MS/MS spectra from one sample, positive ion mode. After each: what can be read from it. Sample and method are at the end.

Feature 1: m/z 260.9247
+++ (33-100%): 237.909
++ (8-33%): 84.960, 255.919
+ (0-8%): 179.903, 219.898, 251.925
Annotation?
Reads as inorganic or metal-containing ion. Elutes at 1.0 min.

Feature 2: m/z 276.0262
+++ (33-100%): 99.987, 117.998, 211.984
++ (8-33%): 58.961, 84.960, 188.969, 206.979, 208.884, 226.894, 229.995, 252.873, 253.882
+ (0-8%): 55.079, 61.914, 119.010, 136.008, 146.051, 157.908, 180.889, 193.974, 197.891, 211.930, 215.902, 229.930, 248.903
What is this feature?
Reads as inorganic or metal-containing ion. Elutes at 1.0 min.

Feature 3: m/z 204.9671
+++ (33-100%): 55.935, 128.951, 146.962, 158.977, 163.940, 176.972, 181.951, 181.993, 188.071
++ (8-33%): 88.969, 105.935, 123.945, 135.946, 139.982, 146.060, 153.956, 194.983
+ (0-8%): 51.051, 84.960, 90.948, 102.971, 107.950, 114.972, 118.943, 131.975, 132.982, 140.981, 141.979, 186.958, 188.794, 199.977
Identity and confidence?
Reads as inorganic or metal-containing ion. Elutes at 1.0 min.

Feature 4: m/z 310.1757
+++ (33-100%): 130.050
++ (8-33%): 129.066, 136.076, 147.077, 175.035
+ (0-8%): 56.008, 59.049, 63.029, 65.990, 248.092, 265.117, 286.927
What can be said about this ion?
Likely formula C15H20N2O4 ([M+NH4]+, ion C15H24N3O4+). Class: Carboxylic acids and derivatives. Elutes at 1.1 min.
Fragment ions: 147.077 = C5H11N2O3+; 136.076 = C8H10NO+; 130.050 = C5H8NO3+; 129.066 = C5H9N2O2+; 59.049 = C3H7O+
Chance of each structure for C15H20N2O4 [M+NH4]+: Phenyl-butyryl-glutamine, NC(=O)CCC(NC(=O)CCCc1ccccc1)C(=O)O, p=14%; none of these, p=86%

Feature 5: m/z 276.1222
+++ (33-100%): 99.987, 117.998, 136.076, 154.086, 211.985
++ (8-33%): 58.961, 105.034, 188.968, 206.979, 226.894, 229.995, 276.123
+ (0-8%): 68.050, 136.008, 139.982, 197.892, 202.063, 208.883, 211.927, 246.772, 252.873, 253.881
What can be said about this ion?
[M+H]+ of C15H17NO4; best candidate, uncertain: 3-benzoyloxy-8-azabicyclo[3.2.1]octane-2-carboxylic acid, O=C(OC1CC2CCC(N2)C1C(=O)O)c1ccccc1. Much of the strong signal is not assigned to this ion. Elutes at 1.3 min.

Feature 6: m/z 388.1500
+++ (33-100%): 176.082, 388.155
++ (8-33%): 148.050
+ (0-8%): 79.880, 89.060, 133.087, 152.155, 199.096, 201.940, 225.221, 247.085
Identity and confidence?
Ranked ion formulas (unconfirmed): C19H22N3O6+ (score 0.74, explains 82%). The first would be C19H21N3O6 as [M+H]+. Under C19H22N3O6+: peaks explained: 176.082 C9H10N3O+, 148.050 C7H6N3O+, 133.087 C6H13O3+, 89.060 C4H9O2+. Elutes at 1.3 min.

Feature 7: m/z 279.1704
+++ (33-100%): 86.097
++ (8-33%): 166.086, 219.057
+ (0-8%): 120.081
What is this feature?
Tentatively H-Leu-Phe-OH, CC(C)CC(N)C(=O)NC(Cc1ccccc1)C(=O)O or a related isomer (C15H22N2O3, [M+H]+). Class: Carboxylic acids and derivatives. Elutes at 1.4 min.
Fragment ions: 166.086 = C9H12NO2+; 120.081 = C8H10N+; 86.097 = C5H12N+
Chance of each structure for C15H22N2O3 [M+H]+: H-Leu-Phe-OH, CC(C)CC(N)C(=O)NC(Cc1ccccc1)C(=O)O, p=51%; H-Ile-Phe, CCC(C)C(N)C(=O)NC(Cc1ccccc1)C(=O)O, p=6%; none of these, p=43%

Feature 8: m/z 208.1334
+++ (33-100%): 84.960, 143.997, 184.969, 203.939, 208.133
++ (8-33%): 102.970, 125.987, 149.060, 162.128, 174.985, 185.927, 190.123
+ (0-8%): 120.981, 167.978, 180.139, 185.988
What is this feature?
Best ion formula, uncertain: C12H18NO2+. Much of the strong signal is not assigned to this ion. Elutes at 1.4 min.

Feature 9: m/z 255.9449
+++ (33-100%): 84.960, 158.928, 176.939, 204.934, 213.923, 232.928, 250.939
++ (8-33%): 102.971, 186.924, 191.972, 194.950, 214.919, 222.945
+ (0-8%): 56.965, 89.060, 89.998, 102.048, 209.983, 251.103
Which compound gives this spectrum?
Reads as inorganic or metal-containing ion. Elutes at 1.4 min.

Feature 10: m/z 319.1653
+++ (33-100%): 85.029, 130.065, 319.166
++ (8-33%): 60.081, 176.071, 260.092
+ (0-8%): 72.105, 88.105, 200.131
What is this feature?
[M+H]+ of C17H22N2O4; best candidate, uncertain: C[N+](C)(C)CC(CC(=O)[O-])OC(=O)Cc1c[nH]c2ccccc12. Class: Indoles and derivatives. Elutes at 1.4 min.
Fragment ions: 319.166 = precursor; 260.092 = C14H14NO4+ loss of C3H9N; 176.071 = C10H10NO2+; 130.065 = C9H8N+; 85.029 = C4H5O2+; 60.081 = C3H10N+
Chance of each structure for C17H22N2O4 [M+H]+: C[N+](C)(C)CC(CC(=O)[O-])OC(=O)Cc1c[nH]c2ccccc12, p=61%; none of these, p=39%

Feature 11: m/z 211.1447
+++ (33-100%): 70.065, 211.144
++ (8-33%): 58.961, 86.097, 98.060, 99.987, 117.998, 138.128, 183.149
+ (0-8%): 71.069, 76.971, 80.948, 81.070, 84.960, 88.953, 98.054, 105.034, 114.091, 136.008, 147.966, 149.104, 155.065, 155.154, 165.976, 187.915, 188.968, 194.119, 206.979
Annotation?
Likely formula C11H18N2O2 ([M+H]+, ion C11H19N2O2+). Class: Carboxylic acids and derivatives. Elutes at 1.5 min.
Fragment ions: 211.144 = precursor; 183.149 = C10H19N2O+ loss of CO; 155.154 = C9H19N2+ loss of C2O2; 138.128 = C9H16N+ loss of C2H3NO2; 114.091 = C6H12NO+ loss of C5H7NO; 105.034 = C7H5O+; 98.060 = C5H8NO+; 86.097 = C5H12N+; 70.065 = C4H8N+
Chance of each structure for C11H18N2O2 [M+H]+: Cyclo(proline-leucine), CC(C)CC1NC(=O)C2CCCN2C1=O, p=26%; none of these, p=74%

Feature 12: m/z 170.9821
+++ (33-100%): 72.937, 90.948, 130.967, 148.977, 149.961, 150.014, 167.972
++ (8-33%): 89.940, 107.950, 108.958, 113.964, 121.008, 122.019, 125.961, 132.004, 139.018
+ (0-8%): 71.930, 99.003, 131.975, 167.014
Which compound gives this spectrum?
Reads as inorganic or metal-containing ion. Elutes at 1.5 min.

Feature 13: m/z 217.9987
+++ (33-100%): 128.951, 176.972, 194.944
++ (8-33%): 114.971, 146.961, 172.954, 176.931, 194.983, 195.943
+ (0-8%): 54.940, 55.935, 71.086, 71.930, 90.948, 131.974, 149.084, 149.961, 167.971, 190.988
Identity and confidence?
Reads as inorganic or metal-containing ion. Elutes at 1.5 min.

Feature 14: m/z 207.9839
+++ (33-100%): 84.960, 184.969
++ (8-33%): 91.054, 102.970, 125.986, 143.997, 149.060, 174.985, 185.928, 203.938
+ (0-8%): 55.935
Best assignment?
Reads as inorganic or metal-containing ion. Elutes at 1.6 min.

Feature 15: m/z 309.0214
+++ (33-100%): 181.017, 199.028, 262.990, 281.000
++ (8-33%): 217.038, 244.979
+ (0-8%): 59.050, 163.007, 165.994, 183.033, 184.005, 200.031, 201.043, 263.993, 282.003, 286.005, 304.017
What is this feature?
Probably not a sample metabolite as such: calcium adduct ion, CaC11H13N2O4S+. Elutes at 1.6 min.

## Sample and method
MS platform: Q-Exactive plus
Preparation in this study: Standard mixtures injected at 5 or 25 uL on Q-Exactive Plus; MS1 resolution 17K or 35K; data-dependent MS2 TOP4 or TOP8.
Run details: method: MS1 resolution 17K, TOP8; dose: 0.25 relative concentration; material: NIST standard mixture; run type: standard
Project: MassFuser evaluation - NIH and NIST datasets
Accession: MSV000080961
